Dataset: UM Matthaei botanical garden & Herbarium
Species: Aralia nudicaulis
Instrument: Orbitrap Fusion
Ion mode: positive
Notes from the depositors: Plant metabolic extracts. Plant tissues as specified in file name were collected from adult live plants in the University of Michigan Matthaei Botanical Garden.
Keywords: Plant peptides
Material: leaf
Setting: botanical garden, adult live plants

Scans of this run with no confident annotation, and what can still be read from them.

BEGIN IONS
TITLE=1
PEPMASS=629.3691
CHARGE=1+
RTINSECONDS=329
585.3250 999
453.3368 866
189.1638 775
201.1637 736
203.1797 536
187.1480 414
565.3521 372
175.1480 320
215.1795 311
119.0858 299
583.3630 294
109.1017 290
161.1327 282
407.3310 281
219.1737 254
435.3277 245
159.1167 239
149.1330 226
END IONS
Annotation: Losses from the precursor: CH2O2 to 583.3630, CH2O2 + H2O to 565.3521, C6H8O6 to 453.3368. Fragment formulas: 565.3521 C35H49O6+, 453.3368 C30H45O3+, 187.1480 C14H19+. Ion formula C36H53O9+; adduct and structure open. Confidence 0.97.

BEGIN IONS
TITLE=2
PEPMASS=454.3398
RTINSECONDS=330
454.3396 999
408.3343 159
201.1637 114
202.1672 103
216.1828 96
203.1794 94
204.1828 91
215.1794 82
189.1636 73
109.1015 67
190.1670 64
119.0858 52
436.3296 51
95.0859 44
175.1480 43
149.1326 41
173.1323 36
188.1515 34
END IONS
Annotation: Losses from the precursor: H2O to 436.3296, CH2O2 to 408.3343. Ion formula C30H45O3+; adduct and structure open. The selected precursor is its M+1 isotope peak. Confidence 0.97.

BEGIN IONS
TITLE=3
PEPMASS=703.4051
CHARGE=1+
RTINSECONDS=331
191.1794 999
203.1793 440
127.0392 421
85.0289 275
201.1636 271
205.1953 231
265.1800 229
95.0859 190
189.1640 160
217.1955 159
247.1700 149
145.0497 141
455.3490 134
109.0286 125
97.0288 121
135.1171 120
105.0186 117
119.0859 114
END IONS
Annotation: Fragments: 205.1953 C15H25+, 85.0289 C4H5O2+. Ion formula probably C39H59O11+. Confidence 0.60.

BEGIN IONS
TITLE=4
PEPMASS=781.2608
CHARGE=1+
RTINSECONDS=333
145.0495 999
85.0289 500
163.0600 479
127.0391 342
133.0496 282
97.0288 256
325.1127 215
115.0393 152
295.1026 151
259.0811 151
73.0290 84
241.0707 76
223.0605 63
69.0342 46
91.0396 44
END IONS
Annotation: Assigned ions: 163.0600 C6H11O5+, 133.0496 C5H9O4+, 97.0288 C5H5O2+, 85.0289 C4H5O2+. Ion formula probably C29H49O24+. Likely class: Organooxygen compounds. Confidence 0.89.

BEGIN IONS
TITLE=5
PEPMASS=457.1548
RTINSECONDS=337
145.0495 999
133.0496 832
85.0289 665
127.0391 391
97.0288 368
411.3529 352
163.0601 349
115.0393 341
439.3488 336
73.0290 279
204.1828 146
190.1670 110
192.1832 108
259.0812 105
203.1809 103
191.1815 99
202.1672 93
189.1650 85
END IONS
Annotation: Losses from the precursor: C12H20O10 to 133.0496. Fragments: 133.0496 C5H9O4+, 97.0288 C5H5O2+, 85.0289 C4H5O2+. Ion C17H29O14+, likely [M+H]+ of C17H28O14; structure open. Confidence 0.77.

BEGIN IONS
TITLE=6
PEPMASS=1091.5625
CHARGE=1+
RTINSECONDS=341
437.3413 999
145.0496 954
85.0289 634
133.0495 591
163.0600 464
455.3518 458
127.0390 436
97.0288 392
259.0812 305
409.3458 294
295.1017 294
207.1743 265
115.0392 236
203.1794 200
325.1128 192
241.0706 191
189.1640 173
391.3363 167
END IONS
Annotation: Main product ions: 437.3413 C30H45O2+, 133.0495 C5H9O4+, 85.0289 C4H5O2+. [M+H]+ of C53H86O23; a weak lead is CC1(C)CCC2(C(=O)OC3OC(COC4OC(CO)C(O)C(O)C4O)C(O)C(O)C3O)CCC3(C)C(=CCC4C5(C)CCC(OC6OC(CO)C(O)C(OC7OCC(O)C(O)C7O)C6O)C(C)(CO)C5CCC43C)C2C1 or something close to it. Likely class: Prenol lipids. Confidence 0.53.

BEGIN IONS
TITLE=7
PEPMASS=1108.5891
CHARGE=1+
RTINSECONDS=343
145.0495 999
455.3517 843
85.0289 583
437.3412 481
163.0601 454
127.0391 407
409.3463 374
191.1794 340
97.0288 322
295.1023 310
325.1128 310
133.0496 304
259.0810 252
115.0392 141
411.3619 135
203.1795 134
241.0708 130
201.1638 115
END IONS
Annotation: Fragments: 455.3517 C30H47O3+, 437.3412 C30H45O2+, 85.0289 C4H5O2+. [M+NH4]+ of C53H86O23; a weak lead is CC1(C)CCC2(C(=O)OC3OC(COC4OC(CO)C(O)C(O)C4O)C(O)C(O)C3O)CCC3(C)C(=CCC4C5(C)CCC(OC6OC(CO)C(O)C(OC7OCC(O)C(O)C7O)C6O)C(C)(CO)C5CCC43C)C2C1 or something close to it. Confidence 0.51.

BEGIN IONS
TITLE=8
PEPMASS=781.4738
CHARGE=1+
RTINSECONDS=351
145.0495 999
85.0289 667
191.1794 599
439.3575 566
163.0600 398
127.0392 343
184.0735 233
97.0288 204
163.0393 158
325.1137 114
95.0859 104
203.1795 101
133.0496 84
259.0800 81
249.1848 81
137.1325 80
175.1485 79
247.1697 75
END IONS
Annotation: Assigned ions: 439.3575 C30H47O2+, 85.0289 C4H5O2+. [M+H]+ of C42H68O13; a weak lead is CC1(C)CCC2(C(=O)O)CCC3(C)C(=CCC4C5(C)CCC(OC6OC(CO)C(OC7OC(CO)C(O)C(O)C7O)C(O)C6O)C(C)(C)C5CCC43C)C2C1 or something close to it. Confidence 0.51.
Candidates for C42H68O13 [M+H]+, with the chance of each: Acutoside a, CC1(C)CCC2(C(=O)O)CCC3(C)C(=CCC4C5(C)CCC(OC6OC(CO)C(O)C(O)C6OC6OC(CO)C(O)C(O)C6O)C(C)(C)C5CCC43C)C2C1 (0.24) | CC1(C)CCC2(C(=O)O)CCC3(C)C(=CCC4C5(C)CCC(OC6OC(CO)C(OC7OC(CO)C(O)C(O)C7O)C(O)C6O)C(C)(C)C5CCC43C)C2C1 (0.16) | CC1(C)CCC2(C(=O)O)CCC3(C)C(=CCC4C5(C)CCC(OC6OC(CO)C(O)C(OC7OC(CO)C(O)C(O)C7O)C6O)C(C)(C)C5CCC43C)C2C1 (0.16) | CC1C2C3CCC4C5(C)CCC(OC6OC(CO)C(O)C(O)C6OC6OC(CO)C(O)C(O)C6O)C(C)(C)C5CCC4(C)C3(C)CCC23CCC1(C)OC3=O (0.05) | CC1(C)CCC2(C(=O)O)CCC3(C)C(=CCC4C5(C)CCC(OC6C(O)C(CO)OC(OC7OC(CO)C(O)C(O)C7O)C6O)C(C)(C)C5CCC43C)C2C1 (0.05) | other (0.34)

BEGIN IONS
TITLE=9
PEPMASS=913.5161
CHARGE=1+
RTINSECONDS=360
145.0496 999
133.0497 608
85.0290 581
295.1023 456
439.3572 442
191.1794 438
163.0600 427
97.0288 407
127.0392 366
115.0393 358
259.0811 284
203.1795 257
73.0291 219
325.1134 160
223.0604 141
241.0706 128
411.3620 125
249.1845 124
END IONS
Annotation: Peaks explained: 439.3572 C30H47O2+, 295.1023 C11H19O9+, 163.0600 C6H11O5+, 133.0497 C5H9O4+, 97.0288 C5H5O2+, 85.0290 C4H5O2+. [M+H]+ of C47H76O17; a weak lead is CC1(C)CCC2(C(=O)O)CCC3(C)C(=CCC4C5(C)CCC(OC6OCC(O)C(OC7OC(CO)C(O)C(O)C7OC7OC(CO)C(O)C(O)C7O)C6O)C(C)(C)C5CCC43C)C2C1 or something close to it. Likely class: Prenol lipids. Confidence 0.51.

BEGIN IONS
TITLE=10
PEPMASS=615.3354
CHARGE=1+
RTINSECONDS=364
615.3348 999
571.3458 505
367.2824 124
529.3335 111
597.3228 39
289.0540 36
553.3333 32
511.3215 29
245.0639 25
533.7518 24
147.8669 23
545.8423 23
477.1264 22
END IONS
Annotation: Losses from the precursor: CO2 to 571.3458. Main product ions: 571.3458 C28H52NaO10+, 529.3335 C26H50NaO9+, 367.2824 C20H40NaO4+. Ion C29H52NaO12+, likely [M+Na]+ of C29H52O12; structure open. Confidence 0.85.

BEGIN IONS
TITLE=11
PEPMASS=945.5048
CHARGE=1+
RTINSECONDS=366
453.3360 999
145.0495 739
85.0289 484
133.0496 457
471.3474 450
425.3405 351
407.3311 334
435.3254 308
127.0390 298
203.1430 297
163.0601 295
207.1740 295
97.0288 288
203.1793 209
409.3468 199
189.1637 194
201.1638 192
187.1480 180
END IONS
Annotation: Fragments: 471.3474 C30H47O4+, 453.3360 C30H45O3+, 425.3405 C29H45O2+, 407.3311 C29H43O+, 133.0496 C5H9O4+, 85.0289 C4H5O2+. [M+H]+ of C47H76O19; a weak lead is CC1(C)CCC2(C(=O)OC3OC(COC4OCC(O)C(O)C4O)C(O)C(O)C3OC3OC(CO)C(O)C(O)C3O)CCC3(C)C(=CCC4C5(C)CC(O)C(O)C(C)(CO)C5CCC43C)C2C1 or something close to it. Likely class: Prenol lipids. Confidence 0.52.

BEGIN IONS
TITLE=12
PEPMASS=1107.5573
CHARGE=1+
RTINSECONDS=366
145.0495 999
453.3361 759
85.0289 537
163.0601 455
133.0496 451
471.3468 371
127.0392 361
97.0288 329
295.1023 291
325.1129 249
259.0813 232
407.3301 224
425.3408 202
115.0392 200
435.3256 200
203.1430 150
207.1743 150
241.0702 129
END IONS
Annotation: Assigned ions: 471.3468 C30H47O4+, 453.3361 C30H45O3+, 163.0601 C6H11O5+, 133.0496 C5H9O4+, 97.0288 C5H5O2+, 85.0289 C4H5O2+. [M+H]+ of C53H86O24; a weak lead is CC1(C)CCC2(C(=O)OC3OC(COC4OCC(O)C(O)C4O)C(O)C(OC4OC(CO)C(O)C(O)C4O)C3OC3OC(CO)C(O)C(O)C3O)CCC3(C)C(=CCC4C5(C)CC(O)C(O)C(C)(CO)C5CCC43C)C2C1 or something close to it. Likely class: Prenol lipids. Confidence 0.52.

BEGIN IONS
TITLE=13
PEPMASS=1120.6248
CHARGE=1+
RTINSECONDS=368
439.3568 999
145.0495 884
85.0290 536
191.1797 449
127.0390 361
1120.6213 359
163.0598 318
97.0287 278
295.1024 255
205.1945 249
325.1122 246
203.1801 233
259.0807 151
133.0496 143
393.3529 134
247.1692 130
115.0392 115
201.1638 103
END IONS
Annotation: Main product ions: 439.3568 C30H47O2+, 85.0290 C4H5O2+. Ion C55H94NO22+, likely [M+NH4]+ of C55H90O22; structure open. Confidence 0.72.
Candidates for C55H90O22 [M+NH4]+, with the chance of each: COCC1OC(OC2CCC3(C)C(CCC4(C)C3CC=C3C5CC(C)(C)CCC5(C(=O)OC5OC(CO)C(O)C(O)C5O)CCC34C)C2(C)C)C(O)C(OC2OC(CO)C(O)C(O)C2OC2OC(C)C(O)C(O)C2O)C1O (0.35) | other (0.65)

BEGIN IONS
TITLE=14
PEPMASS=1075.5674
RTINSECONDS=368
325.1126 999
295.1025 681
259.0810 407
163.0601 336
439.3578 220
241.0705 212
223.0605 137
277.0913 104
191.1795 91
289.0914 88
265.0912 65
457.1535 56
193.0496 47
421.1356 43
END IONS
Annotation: Assigned ions: 325.1126 C12H21O10+, 295.1025 C11H19O9+. [M+H]+ of C53H86O22; a weak lead is CC1(C)CCC2(C(=O)OC3OC(CO)C(O)C(O)C3O)CCC3(C)C(=CCC4C5(C)CCC(OC6OC(CO)C(O)C(OC7OC(CO)C(O)C(O)C7OC7OCC(O)C(O)C7O)C6O)C(C)(C)C5CCC43C)C2C1 or something close to it. Likely class: Prenol lipids. Confidence 0.51.

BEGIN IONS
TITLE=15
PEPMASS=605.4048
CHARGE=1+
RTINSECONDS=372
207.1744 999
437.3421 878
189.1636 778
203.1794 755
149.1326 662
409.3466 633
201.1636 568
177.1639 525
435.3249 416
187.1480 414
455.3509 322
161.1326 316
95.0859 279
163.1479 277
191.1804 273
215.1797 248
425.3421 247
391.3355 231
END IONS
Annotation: Losses from the precursor: C6H12O6 to 425.3421. Fragment formulas: 437.3421 C30H45O2+, 207.1744 C14H23O+. [M+H]+ of C35H56O8; a weak lead is Cauloside A, CC1(C)CCC2(C(=O)O)CCC3(C)C(=CCC4C5(C)CCC(OC6OCC(O)C(O)C6O)C(C)(CO)C5CCC43C)C2C1 or something close to it. Likely class: Prenol lipids. Confidence 0.51.
Candidates for C35H56O8 [M+H]+, with the chance of each: Cauloside A, CC1(C)CCC2(C(=O)O)CCC3(C)C(=CCC4C5(C)CCC(OC6OCC(O)C(O)C6O)C(C)(CO)C5CCC43C)C2C1 (0.18) | CC1(C)CCC2(C(=O)O)CCC3(C)C(=CCC4C5(C)CCC(OC6OC(CO)C(O)C6O)C(C)(CO)C5CCC43C)C2C1 (0.10) | other (0.72)

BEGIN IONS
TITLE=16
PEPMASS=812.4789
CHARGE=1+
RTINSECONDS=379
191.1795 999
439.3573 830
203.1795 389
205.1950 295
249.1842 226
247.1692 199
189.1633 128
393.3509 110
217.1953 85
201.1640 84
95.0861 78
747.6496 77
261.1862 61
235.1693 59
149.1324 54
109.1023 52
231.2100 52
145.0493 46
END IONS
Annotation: Fragments: 439.3573 C30H47O2+, 249.1842 C16H25O2+, 205.1950 C15H25+. [M+NH4]+ of C42H66O14; a weak lead is CC1(C)CCC2(C(=O)O)CCC3(C)C(=CCC4C5(C)CCC(OC6OC(CO)C(O)C(O)C6OC6OC(C(=O)O)C(O)C(O)C6O)C(C)(C)C5CCC43C)C2C1 or something close to it. Likely class: Prenol lipids. Confidence 0.52.
Candidates for C42H66O14 [M+NH4]+, with the chance of each: Calendulaglycoside E, CC1(C)CCC2(C(=O)O)CCC3(C)C(=CCC4C5(C)CCC(OC6OC(C(=O)O)C(OC7OC(CO)C(O)C(O)C7O)C(O)C6O)C(C)(C)C5CCC43C)C2C1 (0.07) | CC1(C)CCC2(C(=O)O)CCC3(C)C(=CCC4C5(C)CCC(OC6OC(CO)C(O)C(O)C6OC6OC(C(=O)O)C(O)C(O)C6O)C(C)(C)C5CCC43C)C2C1 (0.04) | other (0.89)

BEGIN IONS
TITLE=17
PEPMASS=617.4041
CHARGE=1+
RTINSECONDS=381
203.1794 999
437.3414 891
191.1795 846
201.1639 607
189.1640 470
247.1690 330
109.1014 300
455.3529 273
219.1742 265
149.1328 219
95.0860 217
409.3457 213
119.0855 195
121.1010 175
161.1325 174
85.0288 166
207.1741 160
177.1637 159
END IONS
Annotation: Losses from the precursor: C6H10O5 to 455.3529, C6H12O6 to 437.3414. Likely Hederoside B, CC1(C)CCC2(C(=O)O)CCC3(C)C(=CCC4C5(C)CCC(OC6OC(CO)C(O)C(O)C6O)C(C)(CO)C5CCC43C)C2C1 or a close isomer (C36H58O9, [M+H-H2O]+). Likely class: Prenol lipids. Confidence 0.82.
Candidates for C36H58O9 [M+H-H2O]+, with the chance of each: hederagenin 28-O-glucopyranosyl ester, CC1(C)CCC2(C(=O)OC3OC(CO)C(O)C(O)C3O)CCC3(C)C(=CCC4C5(C)CCC(O)C(C)(CO)C5CCC43C)C2C1 (0.07) | Hederoside B, CC1(C)CCC2(C(=O)O)CCC3(C)C(=CCC4C5(C)CCC(OC6OC(CO)C(O)C(O)C6O)C(C)(CO)C5CCC43C)C2C1 (0.06) | other (0.87)

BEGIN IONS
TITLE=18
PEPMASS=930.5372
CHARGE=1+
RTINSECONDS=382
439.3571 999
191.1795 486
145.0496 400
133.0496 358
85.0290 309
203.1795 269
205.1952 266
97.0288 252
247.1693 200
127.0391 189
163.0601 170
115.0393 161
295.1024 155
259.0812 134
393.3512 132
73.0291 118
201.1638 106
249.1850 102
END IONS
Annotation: Fragment formulas: 439.3571 C30H47O2+, 133.0496 C5H9O4+. [M+NH4]+ of C47H76O17; a weak lead is CC1(C)CCC2(C(=O)O)CCC3(C)C(=CCC4C5(C)CCC(OC6OC(COC7OCC(O)C(O)C7O)C(O)C(O)C6OC6OC(CO)C(O)C(O)C6O)C(C)(C)C5CCC43C)C2C1 or something close to it. Likely class: Prenol lipids. Confidence 0.53.

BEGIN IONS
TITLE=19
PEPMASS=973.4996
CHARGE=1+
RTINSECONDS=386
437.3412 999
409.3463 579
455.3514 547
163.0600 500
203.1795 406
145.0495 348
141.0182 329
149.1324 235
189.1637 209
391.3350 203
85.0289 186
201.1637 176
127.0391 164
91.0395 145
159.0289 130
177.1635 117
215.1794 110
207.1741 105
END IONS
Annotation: Assigned ions: 455.3514 C30H47O3+, 437.3412 C30H45O2+, 409.3463 C29H45O+, 163.0600 C6H11O5+. [M+H]+ of C48H76O20; a weak lead is CC1(C)CCC2(C(=O)OC3OC(CO)C(O)C(O)C3O)CCC3(C)C(=CCC4C5(C)CCC(OC6OC(CO)C(O)C(OC7OC(C(=O)O)C(O)C(O)C7O)C6O)C(C)(CO)C5CCC43C)C2C1 or something close to it. Likely class: Prenol lipids. Confidence 0.52.

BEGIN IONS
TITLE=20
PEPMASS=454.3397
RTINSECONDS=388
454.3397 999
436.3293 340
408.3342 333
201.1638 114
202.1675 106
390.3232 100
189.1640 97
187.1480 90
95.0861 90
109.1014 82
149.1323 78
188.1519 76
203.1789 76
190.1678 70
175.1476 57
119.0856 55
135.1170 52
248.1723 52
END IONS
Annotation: Losses from the precursor: H2O to 436.3293, CH2O2 to 408.3342, CH2O2 + H2O to 390.3232. Ion formula C30H45O3+; adduct and structure open. The selected precursor is its M+1 isotope peak.

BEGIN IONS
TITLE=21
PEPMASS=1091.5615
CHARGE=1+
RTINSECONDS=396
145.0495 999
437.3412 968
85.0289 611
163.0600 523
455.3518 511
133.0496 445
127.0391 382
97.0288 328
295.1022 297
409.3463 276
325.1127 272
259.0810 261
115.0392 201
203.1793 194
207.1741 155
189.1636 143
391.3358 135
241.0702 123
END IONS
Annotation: Fragments: 455.3518 C30H47O3+, 437.3412 C30H45O2+, 163.0600 C6H11O5+, 133.0496 C5H9O4+, 97.0288 C5H5O2+, 85.0289 C4H5O2+. [M+H]+ of C53H86O23; a weak lead is CC1(C)CCC2(C(=O)OC3OC(COC4OC(CO)C(O)C(O)C4O)C(O)C(O)C3O)CCC3(C)C(=CCC4C5(C)CCC(OC6OC(CO)C(O)C(OC7OCC(O)C(O)C7O)C6O)C(C)(CO)C5CCC43C)C2C1 or something close to it. Likely class: Prenol lipids. Confidence 0.53.

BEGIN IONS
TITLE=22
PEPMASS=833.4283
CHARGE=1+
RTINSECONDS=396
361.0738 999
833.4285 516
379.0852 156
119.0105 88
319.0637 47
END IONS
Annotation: Fragments: 379.0852 C12H20NaO12+, 361.0738 C12H18NaO11+, 319.0637 C10H16NaO10+, 119.0105 C5H4NaO2+. [M+Na]+ of C42H66O15; a weak lead is CC1(C)CCC2(C(=O)O)CCC3(C)C(=CCC4C5(C)CCC(OC6OC(C(=O)O)C(O)C(O)C6OC6OC(CO)C(O)C(O)C6O)C(C)(CO)C5CCC43C)C2C1 or something close to it. Likely class: Prenol lipids. Confidence 0.53.
Candidates for C42H66O15 [M+Na]+, with the chance of each: CC1(C)CCC2(C(=O)O)CCC3(C)C(=CCC4C5(C)CCC(OC6OC(C(=O)O)C(O)C(O)C6OC6OC(CO)C(O)C(O)C6O)C(C)(CO)C5CCC43C)C2C1 (0.15) | CC1(C)CCC2(C(=O)O)CCC3(C)C(=CCC4C5(C)C(O)CC(OC6OC(C(=O)O)C(O)C(OC7OC(CO)C(O)C(O)C7O)C6O)C(C)(C)C5CCC43C)C2C1 (0.06) | Azukisaponin III, CC1(C(=O)O)CCC2(C)CCC3(C)C(=CCC4C5(C)CCC(OC6OC(C(=O)O)C(O)C(O)C6OC6OC(CO)C(O)C(O)C6O)C(C)(CO)C5CCC43C)C2C1 (0.05) | CC1(C)CCC2(C(=O)OC3OC(CO)C(O)C(OC4OC(C(=O)O)C(O)C(O)C4O)C3O)CCC3(C)C(=CCC4C5(C)CCC(O)C(C)(CO)C5CCC43C)C2C1 (0.04) | other (0.70)

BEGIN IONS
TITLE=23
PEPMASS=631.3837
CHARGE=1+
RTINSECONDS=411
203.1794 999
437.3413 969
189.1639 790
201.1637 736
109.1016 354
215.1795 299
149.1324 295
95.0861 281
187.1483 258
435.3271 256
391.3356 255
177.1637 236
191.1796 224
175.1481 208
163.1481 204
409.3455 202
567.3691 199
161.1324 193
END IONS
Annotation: Losses from the precursor: CH2O2 + H2O to 567.3691. Fragment formulas: 437.3413 C30H45O2+, 435.3271 C30H43O2+, 215.1795 C16H23+, 187.1483 C14H19+, 109.1016 C8H13+, 95.0861 C7H11+. [M+H-H2O]+ of C36H56O10; a weak lead is CC1(C)CCC2(C(=O)O)CCC3(C)C(=CCC4C5(C)CCC(OC6OC(C(=O)O)C(O)C(O)C6O)C(C)(CO)C5CCC43C)C2C1 or something close to it. Confidence 0.58.
Candidates for C36H56O10 [M+H-H2O]+, with the chance of each: CC1(C)CCC2(C(=O)O)CCC3(C)C(=CCC4C5(C)CCC(OC6OC(C(=O)O)C(O)C(O)C6O)C(C)(CO)C5CCC43C)C2C1 (0.14) | other (0.86)

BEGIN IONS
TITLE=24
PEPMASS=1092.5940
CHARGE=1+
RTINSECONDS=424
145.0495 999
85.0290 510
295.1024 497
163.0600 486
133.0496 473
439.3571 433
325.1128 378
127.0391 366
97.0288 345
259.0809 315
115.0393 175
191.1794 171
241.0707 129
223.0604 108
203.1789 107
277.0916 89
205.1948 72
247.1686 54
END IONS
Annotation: Fragments: 295.1024 C11H19O9+, 163.0600 C6H11O5+, 133.0496 C5H9O4+, 85.0290 C4H5O2+. [M+NH4]+ of C53H86O22; a weak lead is CC1(C)CCC2(C(=O)OC3OC(CO)C(O)C(O)C3O)CCC3(C)C(=CCC4C5(C)CCC(OC6OC(CO)C(O)C(OC7OC(CO)C(O)C(O)C7OC7OCC(O)C(O)C7O)C6O)C(C)(C)C5CCC43C)C2C1 or something close to it. Likely class: Prenol lipids. Confidence 0.53.

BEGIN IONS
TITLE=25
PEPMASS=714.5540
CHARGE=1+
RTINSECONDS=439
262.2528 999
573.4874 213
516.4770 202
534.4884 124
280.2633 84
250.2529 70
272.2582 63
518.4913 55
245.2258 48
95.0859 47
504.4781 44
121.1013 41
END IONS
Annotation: Tentatively the lipid HexCer 34:2;O3 (C40H75NO9, [M+H]+). Confidence 0.63.
